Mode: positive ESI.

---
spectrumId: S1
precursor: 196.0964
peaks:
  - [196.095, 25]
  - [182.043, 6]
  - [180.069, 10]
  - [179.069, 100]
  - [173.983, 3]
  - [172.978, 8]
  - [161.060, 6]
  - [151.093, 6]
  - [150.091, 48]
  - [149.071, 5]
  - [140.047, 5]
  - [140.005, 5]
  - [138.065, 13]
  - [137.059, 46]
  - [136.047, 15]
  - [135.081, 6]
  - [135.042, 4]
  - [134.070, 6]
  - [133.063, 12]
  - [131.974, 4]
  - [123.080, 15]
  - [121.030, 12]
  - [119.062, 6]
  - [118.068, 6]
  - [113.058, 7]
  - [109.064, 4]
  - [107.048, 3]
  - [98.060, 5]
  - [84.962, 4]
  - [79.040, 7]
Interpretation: C10H14NO3+; most likely C10H13NO3 as [M+H]+. No structure assigned. A better scan would help confirm this. Estimated probability 0.84. RT = 112 s

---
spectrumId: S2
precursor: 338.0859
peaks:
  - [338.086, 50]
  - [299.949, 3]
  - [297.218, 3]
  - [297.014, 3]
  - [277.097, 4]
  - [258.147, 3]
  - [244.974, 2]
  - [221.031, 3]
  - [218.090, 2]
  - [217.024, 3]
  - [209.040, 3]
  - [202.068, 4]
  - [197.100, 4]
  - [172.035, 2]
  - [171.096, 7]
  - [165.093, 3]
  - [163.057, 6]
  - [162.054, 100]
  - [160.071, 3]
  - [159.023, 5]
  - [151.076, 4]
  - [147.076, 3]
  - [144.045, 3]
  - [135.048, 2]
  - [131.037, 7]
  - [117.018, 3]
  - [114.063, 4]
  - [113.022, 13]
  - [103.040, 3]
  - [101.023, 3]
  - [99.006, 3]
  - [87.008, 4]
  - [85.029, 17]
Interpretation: Fragments: 162.054 C9H8NO2+, 87.008 C3H3O3+. Ion formula probably C15H16NO8+. Estimated probability 0.55. RT = 150 s

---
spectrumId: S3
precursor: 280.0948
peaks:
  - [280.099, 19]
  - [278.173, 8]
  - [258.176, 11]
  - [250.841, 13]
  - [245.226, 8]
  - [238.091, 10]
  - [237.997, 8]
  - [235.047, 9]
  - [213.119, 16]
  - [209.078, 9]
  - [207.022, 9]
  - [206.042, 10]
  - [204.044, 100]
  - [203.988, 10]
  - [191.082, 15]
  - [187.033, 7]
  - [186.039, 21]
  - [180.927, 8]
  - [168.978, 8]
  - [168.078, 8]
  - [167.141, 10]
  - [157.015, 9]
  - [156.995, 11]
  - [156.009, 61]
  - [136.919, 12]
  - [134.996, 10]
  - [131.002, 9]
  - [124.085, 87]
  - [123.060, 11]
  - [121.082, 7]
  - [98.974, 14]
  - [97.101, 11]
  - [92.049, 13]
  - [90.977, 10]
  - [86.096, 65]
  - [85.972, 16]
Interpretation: Low-mass fragments fit 97.101 C7H13+, 92.049 C6H6N+, 86.096 C5H12N+. Possible markers: 86.096 (leucine or isoleucine immonium). RT = 171 s

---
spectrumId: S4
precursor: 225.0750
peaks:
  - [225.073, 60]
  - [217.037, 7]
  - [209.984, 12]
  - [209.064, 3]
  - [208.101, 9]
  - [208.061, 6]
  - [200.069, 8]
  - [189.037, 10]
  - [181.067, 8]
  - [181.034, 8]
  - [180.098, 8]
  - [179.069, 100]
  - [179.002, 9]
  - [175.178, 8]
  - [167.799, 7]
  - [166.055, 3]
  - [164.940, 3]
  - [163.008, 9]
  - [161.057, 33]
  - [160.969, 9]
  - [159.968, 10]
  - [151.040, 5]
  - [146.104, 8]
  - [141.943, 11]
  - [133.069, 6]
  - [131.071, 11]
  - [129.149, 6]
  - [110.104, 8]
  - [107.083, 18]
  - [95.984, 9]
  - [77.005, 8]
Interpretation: Ion formula probably C11H13O5+. Estimated probability 0.77. RT = 175 s

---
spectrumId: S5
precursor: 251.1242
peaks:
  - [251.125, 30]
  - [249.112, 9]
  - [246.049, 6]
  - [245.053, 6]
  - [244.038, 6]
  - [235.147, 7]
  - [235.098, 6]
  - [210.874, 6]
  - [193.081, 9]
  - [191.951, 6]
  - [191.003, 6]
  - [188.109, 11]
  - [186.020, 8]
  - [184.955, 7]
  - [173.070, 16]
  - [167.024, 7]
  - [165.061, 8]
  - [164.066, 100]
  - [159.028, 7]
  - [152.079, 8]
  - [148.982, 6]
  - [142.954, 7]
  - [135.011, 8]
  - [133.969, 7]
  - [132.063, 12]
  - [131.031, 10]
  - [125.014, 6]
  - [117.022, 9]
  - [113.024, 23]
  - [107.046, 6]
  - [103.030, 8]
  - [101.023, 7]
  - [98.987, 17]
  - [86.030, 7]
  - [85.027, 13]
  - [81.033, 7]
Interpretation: Low-mass fragments fit 101.023 C4H5O3+, 81.033 C5H5O+. RT = 184 s

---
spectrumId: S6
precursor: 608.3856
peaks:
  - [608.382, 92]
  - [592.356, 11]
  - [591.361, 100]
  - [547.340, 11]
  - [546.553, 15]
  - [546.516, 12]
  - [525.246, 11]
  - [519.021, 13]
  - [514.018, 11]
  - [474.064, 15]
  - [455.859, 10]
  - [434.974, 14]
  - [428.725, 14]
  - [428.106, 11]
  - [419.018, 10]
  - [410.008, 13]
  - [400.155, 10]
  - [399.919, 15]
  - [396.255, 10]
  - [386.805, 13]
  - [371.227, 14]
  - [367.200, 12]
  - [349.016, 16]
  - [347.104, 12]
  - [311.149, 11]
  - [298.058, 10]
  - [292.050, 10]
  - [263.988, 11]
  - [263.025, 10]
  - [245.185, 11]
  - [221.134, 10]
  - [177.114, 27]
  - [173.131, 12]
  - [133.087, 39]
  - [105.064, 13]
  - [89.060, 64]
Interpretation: The ion is C26H58NO14+. A better scan would help confirm this. RT = 207 s

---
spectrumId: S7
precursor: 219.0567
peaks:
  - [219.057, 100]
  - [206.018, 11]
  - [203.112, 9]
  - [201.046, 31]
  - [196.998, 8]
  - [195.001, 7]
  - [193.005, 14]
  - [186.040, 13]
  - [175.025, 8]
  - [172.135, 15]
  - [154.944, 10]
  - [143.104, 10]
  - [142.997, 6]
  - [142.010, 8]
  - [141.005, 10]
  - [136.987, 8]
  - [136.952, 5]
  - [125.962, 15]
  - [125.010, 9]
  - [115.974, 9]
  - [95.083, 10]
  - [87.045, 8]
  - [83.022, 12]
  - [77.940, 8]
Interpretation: Precursor loses H2O to 201.046. RT = 212 s

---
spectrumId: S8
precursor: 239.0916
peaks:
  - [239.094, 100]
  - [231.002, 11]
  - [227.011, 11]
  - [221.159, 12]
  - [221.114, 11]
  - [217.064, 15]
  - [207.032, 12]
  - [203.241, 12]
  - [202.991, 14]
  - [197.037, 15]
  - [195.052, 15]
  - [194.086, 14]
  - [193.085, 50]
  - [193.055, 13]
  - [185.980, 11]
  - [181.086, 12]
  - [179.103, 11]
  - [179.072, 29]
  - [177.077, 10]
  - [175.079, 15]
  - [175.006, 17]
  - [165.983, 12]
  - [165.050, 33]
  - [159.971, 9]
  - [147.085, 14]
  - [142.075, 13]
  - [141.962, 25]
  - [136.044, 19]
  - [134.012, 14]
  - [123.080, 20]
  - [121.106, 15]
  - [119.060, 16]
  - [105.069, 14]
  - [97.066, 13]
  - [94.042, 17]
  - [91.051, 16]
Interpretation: Precursor loses CH2O2 to 193.085. Low-mass fragments fit 123.080 C8H11O+, 119.060 C7H7N2+, 105.069 C8H9+. RT = 260 s

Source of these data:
Organism or sample type: Homo sapiens
Acquired on: maXis 4G
Preparation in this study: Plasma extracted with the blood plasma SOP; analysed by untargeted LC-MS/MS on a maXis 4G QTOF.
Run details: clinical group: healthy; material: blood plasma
Project: Nobel twin study blood plasma
